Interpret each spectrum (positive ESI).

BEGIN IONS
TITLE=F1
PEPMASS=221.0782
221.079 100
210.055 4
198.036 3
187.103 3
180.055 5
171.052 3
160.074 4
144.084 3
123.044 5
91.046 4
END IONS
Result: Tentative composition C10H14NaO4+. This ion alone may not settle the call. Retention time: 138 s.

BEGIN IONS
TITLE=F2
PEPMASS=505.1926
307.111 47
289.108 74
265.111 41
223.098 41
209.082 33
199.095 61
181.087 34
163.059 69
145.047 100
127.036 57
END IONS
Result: Tentative composition C22H33O13+. A better scan would help confirm this. Much of the strong signal is not assigned to this ion. Retention time: 140 s.

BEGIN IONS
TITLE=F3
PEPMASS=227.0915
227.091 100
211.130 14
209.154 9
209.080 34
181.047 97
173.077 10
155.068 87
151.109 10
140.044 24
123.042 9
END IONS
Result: C11H15O5+; most likely C11H14O5 as [M+H]+. No structure assigned. A better scan would help confirm this. Retention time: 141 s.
Peaks:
123.042 C7H7O2+
155.068 C8H11O3+ loss of C3H4O2
181.047 C9H9O4+ loss of C2H6O
209.080 C11H13O4+ loss of H2O
227.091 precursor
Candidates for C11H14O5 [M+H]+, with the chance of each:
COc1cc(C(=O)CCO)cc(OC)c1O 0.30
3-hydroxy-1-(2-hydroxy-4,5-dimethoxyphenyl)propan-1-one, COc1cc(O)c(C(=O)CCO)cc1OC 0.13
3-hydroxy-1-(3-hydroxy-4,5-dimethoxyphenyl)propan-1-one, COc1cc(C(=O)CCO)cc(O)c1OC 0.05
3-hydroxy-1-(2-hydroxy-4,6-dimethoxyphenyl)propan-1-one, COc1cc(O)c(C(=O)CCO)c(OC)c1 0.03
something else 0.49

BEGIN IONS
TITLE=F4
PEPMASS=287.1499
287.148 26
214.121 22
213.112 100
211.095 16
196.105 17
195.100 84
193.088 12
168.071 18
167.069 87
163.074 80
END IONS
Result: Tentative formulas, best first: C15H19N4O2+ 0.32. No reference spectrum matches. Retention time: 142 s.

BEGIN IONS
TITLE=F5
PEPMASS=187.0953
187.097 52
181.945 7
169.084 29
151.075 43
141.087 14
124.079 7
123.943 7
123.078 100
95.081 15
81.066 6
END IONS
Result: The ion is C9H15O4+. A better scan would help confirm this. Retention time: 144 s.

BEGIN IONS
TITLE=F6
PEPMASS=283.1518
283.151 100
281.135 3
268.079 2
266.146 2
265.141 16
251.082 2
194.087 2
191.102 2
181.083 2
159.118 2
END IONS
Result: Tentative composition C15H23O5+. A better scan would help confirm this. Retention time: 144 s.

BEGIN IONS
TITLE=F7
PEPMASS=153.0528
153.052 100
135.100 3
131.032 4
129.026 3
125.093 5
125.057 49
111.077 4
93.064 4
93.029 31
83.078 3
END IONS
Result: Tentative composition C6H10NaO3+. Retention time: 145 s.
Peaks:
93.029 C4H6NaO+ loss of C2H4O2
125.057 C5H10NaO2+ loss of CO
153.052 precursor

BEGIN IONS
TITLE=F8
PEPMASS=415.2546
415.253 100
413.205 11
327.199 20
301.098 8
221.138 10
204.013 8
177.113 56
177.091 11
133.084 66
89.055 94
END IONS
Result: The ion is C18H39O10+. Retention time: 146 s.
Peaks:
133.084 C6H13O3+
177.091 C11H13O2+
177.113 C8H17O4+
221.138 C10H21O5+
327.199 C14H31O8+ loss of C4H8O2
415.253 precursor

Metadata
Organism or sample type: Homo sapiens
MS platform: maXis
Study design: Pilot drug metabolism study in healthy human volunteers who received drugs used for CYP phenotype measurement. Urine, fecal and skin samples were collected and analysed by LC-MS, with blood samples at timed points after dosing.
Dataset: DrugMetabolism
